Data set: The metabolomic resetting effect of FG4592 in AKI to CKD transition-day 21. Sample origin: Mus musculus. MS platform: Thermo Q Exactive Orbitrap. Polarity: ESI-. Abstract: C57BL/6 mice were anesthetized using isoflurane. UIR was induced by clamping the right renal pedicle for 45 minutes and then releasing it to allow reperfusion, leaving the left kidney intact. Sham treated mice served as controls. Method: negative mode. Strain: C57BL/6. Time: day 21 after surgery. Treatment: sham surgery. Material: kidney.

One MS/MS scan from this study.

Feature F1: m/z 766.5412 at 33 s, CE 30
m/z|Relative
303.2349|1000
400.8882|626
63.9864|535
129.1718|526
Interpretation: Tentative composition C43H77NO8P-. Much of the strong signal is not assigned to this ion.
